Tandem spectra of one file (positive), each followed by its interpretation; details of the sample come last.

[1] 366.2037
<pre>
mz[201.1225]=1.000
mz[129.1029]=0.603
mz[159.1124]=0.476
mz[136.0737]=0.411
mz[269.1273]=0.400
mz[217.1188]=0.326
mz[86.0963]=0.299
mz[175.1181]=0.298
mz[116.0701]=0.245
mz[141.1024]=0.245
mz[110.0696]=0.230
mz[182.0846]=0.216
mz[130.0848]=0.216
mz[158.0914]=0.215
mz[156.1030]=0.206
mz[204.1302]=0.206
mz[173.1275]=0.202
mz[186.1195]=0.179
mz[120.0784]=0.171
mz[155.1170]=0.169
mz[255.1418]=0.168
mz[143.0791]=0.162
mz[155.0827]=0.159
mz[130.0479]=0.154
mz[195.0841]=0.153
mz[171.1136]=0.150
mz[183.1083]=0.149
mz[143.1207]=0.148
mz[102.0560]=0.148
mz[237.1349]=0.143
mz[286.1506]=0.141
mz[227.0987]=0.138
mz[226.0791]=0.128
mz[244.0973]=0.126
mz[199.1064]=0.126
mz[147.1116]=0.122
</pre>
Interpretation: Ion formula probably C18H28N3O5+. This scan alone may not settle the call. Confidence 0.59. Retention 2.6 min.
Annotated peaks: 286.1506: C13H22N2O5+•; 269.1273: C16H17N2O2+ (C2H11NO3 lost); 237.1349: C13H19NO3+•; 217.1188: C9H17N2O4+; 201.1225: C9H17N2O3+; 199.1064: C9H15N2O3+; 173.1275: C8H17N2O2+; 159.1124: C7H15N2O2+; 158.0914: C6H12N3O2+; 155.1170: C8H15N2O+; 147.1116: C6H15N2O2+; 141.1024: C7H13N2O+; 130.0848: C6H12NO2+; 116.0701: C5H10NO2+; 86.0963: C5H12N+

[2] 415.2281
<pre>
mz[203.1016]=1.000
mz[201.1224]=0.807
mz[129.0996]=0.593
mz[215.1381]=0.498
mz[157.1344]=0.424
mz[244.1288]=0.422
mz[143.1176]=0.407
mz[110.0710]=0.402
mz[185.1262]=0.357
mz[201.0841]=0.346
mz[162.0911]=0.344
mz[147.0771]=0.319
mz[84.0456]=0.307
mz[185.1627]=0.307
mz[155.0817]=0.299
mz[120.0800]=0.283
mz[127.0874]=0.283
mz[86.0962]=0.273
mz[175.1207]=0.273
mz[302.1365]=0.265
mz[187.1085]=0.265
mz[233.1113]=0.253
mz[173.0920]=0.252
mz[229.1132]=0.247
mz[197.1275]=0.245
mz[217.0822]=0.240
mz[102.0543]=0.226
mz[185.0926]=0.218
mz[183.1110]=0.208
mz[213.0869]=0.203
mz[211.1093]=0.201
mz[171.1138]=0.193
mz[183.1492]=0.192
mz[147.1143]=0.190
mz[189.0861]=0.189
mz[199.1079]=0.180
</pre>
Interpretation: Low-mass fragments fit 120.0800 C8H10N+, 102.0543 C4H8NO2+, 86.0962 C5H12N+. Often a marker: 120.0800 (phenylalanine immonium), 86.0962 (leucine or isoleucine immonium); isomers are possible. No confident formula. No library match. Retention 2.6 min.

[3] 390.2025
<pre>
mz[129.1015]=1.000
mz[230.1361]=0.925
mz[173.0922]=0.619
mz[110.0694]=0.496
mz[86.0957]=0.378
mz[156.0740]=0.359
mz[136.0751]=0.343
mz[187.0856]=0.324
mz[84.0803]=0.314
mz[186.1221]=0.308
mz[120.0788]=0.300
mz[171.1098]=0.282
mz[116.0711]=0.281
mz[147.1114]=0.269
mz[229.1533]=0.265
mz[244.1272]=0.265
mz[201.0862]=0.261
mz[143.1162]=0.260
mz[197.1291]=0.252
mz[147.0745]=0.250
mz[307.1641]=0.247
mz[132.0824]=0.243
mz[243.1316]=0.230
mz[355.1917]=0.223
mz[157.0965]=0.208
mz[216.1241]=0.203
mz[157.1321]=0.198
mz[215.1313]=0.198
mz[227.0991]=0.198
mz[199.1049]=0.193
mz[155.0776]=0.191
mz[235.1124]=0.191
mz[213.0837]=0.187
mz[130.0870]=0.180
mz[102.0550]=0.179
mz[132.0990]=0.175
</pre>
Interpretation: Low-mass fragments fit 147.1114 C6H15N2O2+, 130.0870 C6H12NO2+, 116.0711 C5H10NO2+, 102.0550 C4H8NO2+, 86.0957 C5H12N+, 84.0803 C5H10N+. Often a marker: 86.0957 (leucine or isoleucine immonium), 84.0803 (lysine or pipecolate immonium); isomers are possible. No confident formula. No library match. Retention 2.6 min.

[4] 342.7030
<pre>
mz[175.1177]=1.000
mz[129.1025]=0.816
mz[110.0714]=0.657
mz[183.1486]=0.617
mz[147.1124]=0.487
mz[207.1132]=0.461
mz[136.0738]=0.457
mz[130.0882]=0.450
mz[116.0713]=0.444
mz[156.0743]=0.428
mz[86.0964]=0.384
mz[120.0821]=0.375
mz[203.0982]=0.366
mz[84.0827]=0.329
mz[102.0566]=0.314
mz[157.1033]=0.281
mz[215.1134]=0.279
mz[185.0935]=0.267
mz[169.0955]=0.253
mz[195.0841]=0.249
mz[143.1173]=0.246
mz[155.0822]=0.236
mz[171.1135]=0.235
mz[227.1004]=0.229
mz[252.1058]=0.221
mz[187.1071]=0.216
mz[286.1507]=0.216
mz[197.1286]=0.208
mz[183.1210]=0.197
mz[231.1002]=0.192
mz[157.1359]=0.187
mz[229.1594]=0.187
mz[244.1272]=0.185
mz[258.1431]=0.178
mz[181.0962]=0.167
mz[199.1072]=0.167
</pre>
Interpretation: Low-mass fragments fit 116.0713 C5H10NO2+, 86.0964 C5H12N+. Often a marker: 86.0964 (leucine or isoleucine immonium); isomers are possible. No confident formula. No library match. Retention 2.7 min.

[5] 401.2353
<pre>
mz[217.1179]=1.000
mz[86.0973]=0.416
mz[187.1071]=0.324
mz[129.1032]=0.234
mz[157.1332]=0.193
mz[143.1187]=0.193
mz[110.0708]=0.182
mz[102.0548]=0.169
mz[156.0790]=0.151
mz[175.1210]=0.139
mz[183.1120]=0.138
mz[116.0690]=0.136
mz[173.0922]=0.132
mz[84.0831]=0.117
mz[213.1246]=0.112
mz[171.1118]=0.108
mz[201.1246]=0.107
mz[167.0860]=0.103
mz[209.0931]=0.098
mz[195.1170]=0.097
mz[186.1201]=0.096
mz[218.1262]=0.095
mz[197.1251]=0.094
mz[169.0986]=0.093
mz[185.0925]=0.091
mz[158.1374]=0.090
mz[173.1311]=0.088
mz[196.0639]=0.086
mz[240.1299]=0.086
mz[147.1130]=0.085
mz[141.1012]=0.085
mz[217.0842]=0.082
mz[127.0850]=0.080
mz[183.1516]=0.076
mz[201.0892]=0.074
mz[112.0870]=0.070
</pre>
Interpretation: Low-mass fragments fit 116.0690 C5H10NO2+, 102.0548 C4H8NO2+, 86.0973 C5H12N+. Often a marker: 86.0973 (leucine or isoleucine immonium); isomers are possible. No confident formula. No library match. Retention 2.7 min.

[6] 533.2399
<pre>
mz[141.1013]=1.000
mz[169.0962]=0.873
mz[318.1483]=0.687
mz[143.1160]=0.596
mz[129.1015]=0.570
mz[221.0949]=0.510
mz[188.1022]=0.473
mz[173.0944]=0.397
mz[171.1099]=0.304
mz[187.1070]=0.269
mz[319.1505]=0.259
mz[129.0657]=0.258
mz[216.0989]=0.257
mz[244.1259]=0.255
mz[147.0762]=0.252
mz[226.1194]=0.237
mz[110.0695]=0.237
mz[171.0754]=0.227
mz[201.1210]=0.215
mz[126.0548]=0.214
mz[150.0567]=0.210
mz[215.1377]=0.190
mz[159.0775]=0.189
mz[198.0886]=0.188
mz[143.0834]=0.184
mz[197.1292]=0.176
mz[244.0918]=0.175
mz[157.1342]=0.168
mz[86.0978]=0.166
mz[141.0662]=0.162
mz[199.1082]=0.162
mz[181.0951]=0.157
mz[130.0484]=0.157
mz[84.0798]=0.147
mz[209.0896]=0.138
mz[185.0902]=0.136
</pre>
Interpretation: Low-mass fragments fit 171.0754 C7H11N2O3+, 84.0798 C5H10N+. No confident formula. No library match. Retention 2.7 min.

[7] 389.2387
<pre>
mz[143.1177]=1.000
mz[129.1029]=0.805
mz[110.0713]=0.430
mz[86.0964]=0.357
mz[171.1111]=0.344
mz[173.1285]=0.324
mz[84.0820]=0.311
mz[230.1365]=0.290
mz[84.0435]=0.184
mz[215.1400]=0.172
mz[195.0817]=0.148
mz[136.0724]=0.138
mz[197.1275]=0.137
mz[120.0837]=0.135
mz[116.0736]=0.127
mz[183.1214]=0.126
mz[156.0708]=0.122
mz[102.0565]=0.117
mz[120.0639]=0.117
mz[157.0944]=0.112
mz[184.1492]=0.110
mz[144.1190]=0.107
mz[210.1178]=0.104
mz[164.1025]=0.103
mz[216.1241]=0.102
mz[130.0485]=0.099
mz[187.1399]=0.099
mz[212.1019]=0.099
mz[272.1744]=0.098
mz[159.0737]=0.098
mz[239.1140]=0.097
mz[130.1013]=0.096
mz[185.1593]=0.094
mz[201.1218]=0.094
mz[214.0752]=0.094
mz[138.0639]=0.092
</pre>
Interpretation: Low-mass fragments fit 120.0639 C4H10NO3+, 86.0964 C5H12N+. Often a marker: 86.0964 (leucine or isoleucine immonium); isomers are possible. No confident formula. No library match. Retention 2.7 min.

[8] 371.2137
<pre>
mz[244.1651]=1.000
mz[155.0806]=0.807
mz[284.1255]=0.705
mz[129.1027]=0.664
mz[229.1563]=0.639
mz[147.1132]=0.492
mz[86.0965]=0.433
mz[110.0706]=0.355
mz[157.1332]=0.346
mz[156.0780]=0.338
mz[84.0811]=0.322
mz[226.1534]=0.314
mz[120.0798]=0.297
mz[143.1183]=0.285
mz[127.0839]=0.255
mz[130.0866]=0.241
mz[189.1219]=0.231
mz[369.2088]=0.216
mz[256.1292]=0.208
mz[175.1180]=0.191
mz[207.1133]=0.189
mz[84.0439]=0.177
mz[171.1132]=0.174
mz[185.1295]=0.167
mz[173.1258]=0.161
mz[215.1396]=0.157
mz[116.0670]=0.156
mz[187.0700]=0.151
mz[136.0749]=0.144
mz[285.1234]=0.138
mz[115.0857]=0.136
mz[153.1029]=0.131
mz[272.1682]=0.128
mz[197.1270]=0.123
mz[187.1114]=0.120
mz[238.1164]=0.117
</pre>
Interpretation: Low-mass fragments fit 153.1029 C8H13N2O+, 143.1183 C7H15N2O+, 130.0866 C6H12NO2+, 120.0798 C8H10N+, 115.0857 C5H11N2O+, 86.0965 C5H12N+, 84.0811 C5H10N+, 84.0439 C4H6NO+. Often a marker: 120.0798 (phenylalanine immonium), 86.0965 (leucine or isoleucine immonium), 84.0811 (lysine or pipecolate immonium); isomers are possible. No confident formula. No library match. Retention 2.7 min.

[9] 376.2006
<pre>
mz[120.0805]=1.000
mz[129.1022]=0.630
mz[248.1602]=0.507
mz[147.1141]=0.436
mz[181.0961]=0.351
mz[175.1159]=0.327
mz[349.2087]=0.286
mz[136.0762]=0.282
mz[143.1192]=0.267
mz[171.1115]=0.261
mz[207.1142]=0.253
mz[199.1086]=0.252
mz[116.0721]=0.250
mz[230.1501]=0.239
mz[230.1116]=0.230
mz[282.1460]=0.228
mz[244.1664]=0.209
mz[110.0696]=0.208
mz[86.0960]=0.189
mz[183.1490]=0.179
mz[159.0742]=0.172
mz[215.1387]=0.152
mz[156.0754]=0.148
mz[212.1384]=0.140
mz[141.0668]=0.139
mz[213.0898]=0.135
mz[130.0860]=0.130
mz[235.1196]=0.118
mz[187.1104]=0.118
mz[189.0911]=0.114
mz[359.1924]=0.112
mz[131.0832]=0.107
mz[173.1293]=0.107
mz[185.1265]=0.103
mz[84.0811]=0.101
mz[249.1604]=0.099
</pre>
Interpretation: Low-mass fragments fit 136.0762 C8H10NO+, 120.0805 C8H10N+, 86.0960 C5H12N+, 84.0811 C5H10N+. Often a marker: 136.0762 (tyrosine immonium), 120.0805 (phenylalanine immonium), 86.0960 (leucine or isoleucine immonium); isomers are possible. No confident formula. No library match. Retention 2.8 min.

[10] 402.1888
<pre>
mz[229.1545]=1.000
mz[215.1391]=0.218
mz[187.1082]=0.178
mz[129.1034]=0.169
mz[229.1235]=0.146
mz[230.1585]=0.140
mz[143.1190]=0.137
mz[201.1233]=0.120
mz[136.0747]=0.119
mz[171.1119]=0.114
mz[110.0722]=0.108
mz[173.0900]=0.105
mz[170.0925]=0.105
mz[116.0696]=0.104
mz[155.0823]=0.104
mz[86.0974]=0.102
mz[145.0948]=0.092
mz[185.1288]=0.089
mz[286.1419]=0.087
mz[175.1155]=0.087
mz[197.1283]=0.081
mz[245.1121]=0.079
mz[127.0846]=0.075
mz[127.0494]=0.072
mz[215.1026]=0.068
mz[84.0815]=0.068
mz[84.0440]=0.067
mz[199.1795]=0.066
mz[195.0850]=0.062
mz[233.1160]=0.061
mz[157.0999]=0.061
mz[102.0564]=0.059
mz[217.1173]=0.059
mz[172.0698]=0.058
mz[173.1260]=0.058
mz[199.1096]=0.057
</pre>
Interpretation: Low-mass fragments fit 172.0698 C6H10N3O3+, 127.0494 C5H7N2O2+, 116.0696 C5H10NO2+, 84.0815 C5H10N+, 84.0440 C4H6NO+. No confident formula. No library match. Retention 2.8 min.

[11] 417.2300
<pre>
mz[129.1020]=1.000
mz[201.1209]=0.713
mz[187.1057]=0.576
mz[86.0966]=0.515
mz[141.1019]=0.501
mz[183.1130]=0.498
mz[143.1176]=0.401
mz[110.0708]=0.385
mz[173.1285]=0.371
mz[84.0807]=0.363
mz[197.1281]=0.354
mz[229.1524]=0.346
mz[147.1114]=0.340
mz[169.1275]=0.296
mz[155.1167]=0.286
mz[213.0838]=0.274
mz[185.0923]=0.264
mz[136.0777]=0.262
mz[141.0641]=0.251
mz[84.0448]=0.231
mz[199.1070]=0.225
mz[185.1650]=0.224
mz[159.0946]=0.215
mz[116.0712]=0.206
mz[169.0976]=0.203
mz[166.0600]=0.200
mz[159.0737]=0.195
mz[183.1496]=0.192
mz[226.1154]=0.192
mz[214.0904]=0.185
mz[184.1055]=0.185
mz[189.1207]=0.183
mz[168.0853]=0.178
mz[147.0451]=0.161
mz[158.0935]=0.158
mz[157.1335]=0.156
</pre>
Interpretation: Low-mass fragments fit 157.1335 C8H17N2O+, 147.1114 C6H15N2O2+, 116.0712 C5H10NO2+, 86.0966 C5H12N+, 84.0807 C5H10N+, 84.0448 C4H6NO+. Often a marker: 86.0966 (leucine or isoleucine immonium), 84.0807 (lysine or pipecolate immonium), 84.0448 (glutamate or glutamine fragment); isomers are possible. No confident formula. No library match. Retention 2.8 min.

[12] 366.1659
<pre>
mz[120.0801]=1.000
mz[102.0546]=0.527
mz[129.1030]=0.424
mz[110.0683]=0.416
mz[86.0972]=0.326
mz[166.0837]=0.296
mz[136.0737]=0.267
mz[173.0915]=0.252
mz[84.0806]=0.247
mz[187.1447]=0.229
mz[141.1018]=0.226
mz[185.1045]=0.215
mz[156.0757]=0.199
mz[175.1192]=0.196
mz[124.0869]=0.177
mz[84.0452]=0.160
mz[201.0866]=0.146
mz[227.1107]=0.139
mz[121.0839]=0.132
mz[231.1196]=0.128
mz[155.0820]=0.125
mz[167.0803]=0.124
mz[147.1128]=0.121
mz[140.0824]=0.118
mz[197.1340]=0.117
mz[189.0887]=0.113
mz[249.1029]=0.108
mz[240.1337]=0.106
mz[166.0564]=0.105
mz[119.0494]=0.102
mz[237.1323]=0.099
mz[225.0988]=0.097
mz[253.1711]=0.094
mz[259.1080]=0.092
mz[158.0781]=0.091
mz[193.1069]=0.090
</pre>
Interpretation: Tentatively Ala-Phe-Glu, CC(N)C(=O)NC(Cc1ccccc1)C(=O)NC(CCC(=O)O)C(=O)O or a related isomer (C17H23N3O6, [M+H]+). This scan alone may not settle the call. Confidence 0.51. Retention 2.8 min.
Annotated peaks: 259.1080: C14H15N2O3+; 249.1029: C16H13N2O+; 240.1337: C11H18N3O3+; 201.0866: C8H13N2O4+; 193.1069: C8H17O5+; 189.0887: C10H11N3O+•; 187.1447: C9H19N2O2+; 173.0915: C7H13N2O3+; 167.0803: C8H11N2O2+; 156.0757: C6H10N3O2+; 155.0820: C7H11N2O2+; 147.1128: C6H15N2O2+; 141.1018: C7H13N2O+; 124.0869: C6H10N3+; 120.0801: C8H10N+; 119.0494: C8H7O+; 102.0546: C4H8NO2+; 86.0972: C5H12N+; 84.0806: C5H10N+; 84.0452: C4H6NO+

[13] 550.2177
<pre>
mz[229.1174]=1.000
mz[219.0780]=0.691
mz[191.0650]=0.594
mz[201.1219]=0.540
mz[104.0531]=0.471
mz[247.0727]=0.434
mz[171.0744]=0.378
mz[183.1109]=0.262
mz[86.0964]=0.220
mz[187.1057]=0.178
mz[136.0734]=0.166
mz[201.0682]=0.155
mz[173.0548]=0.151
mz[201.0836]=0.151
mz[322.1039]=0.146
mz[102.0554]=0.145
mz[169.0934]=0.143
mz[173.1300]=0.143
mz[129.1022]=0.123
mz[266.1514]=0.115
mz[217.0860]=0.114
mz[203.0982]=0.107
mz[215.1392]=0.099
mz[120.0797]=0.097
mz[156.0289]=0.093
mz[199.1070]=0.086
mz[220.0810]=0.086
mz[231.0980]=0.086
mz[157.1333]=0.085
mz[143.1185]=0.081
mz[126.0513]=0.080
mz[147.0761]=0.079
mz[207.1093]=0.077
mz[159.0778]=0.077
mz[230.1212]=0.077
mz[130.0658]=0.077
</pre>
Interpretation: Low-mass fragments fit 143.1185 C7H15N2O+, 130.0658 C9H8N+, 102.0554 C4H8NO2+, 86.0964 C5H12N+. Often a marker: 86.0964 (leucine or isoleucine immonium); isomers are possible. No confident formula. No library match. Retention 2.9 min.

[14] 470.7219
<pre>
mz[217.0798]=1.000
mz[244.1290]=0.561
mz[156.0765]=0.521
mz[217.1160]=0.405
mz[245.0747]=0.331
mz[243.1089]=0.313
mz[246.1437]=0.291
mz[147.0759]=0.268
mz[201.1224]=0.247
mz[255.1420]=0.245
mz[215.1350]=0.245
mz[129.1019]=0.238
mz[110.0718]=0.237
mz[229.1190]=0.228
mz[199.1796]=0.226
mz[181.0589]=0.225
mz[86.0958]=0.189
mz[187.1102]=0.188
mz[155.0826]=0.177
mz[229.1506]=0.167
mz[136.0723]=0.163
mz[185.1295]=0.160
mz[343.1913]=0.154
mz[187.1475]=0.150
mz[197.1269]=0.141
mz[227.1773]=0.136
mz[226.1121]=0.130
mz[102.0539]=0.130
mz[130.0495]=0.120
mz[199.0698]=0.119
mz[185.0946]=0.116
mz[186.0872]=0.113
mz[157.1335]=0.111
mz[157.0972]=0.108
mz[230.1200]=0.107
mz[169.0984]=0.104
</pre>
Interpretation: Low-mass fragments fit 157.1335 C8H17N2O+, 130.0495 C5H8NO3+, 102.0539 C4H8NO2+, 86.0958 C5H12N+. Often a marker: 86.0958 (leucine or isoleucine immonium); isomers are possible. No confident formula. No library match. Retention 2.9 min.

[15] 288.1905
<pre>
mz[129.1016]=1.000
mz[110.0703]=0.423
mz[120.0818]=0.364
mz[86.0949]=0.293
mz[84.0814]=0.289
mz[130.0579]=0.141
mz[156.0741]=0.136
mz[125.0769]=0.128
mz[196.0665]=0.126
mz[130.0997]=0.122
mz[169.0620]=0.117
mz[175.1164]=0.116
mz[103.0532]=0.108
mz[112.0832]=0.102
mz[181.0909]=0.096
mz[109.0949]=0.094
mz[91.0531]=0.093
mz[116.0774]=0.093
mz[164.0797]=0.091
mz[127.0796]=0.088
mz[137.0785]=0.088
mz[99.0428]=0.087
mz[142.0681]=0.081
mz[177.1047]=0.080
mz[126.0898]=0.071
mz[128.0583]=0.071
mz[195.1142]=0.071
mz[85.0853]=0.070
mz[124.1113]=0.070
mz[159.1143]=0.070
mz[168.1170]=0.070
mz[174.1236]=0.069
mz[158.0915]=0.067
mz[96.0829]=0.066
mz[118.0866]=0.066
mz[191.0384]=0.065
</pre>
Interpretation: Low-mass fragments fit 124.1113 C8H14N+, 118.0866 C5H12NO2+, 86.0949 C5H12N+, 84.0814 C5H10N+. Often a marker: 86.0949 (leucine or isoleucine immonium), 84.0814 (lysine or pipecolate immonium); isomers are possible. No confident formula. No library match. Retention 2.9 min.

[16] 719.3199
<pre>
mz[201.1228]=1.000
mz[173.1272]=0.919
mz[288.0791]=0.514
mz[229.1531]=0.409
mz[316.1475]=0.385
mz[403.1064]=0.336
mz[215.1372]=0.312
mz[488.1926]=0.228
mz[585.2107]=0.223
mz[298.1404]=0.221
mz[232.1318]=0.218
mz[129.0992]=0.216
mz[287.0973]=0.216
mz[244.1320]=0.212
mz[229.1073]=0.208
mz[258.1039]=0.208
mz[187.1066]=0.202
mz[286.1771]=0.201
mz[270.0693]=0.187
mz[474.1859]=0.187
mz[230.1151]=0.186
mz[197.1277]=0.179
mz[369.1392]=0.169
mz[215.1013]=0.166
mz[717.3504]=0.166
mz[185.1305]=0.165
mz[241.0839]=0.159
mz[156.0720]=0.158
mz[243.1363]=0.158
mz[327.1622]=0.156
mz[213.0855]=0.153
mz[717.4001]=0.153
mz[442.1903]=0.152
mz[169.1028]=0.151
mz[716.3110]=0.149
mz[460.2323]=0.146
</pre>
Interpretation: No confident formula. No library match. Retention 2.9 min.

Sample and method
Organism: Mus musculus
Instrument: maXis
Sample: background: antibiotic treated (ampicillin, vancomycin, neomycin, metronidazole); extract: methanol-water (7:3); material: duodenum; treatment: gavage of Tyrosocholic acid; health: healthy; method: C18 reverse phase, ESI positive, maXis Impact HD
Data set: Antibiotic Mice All Tissue
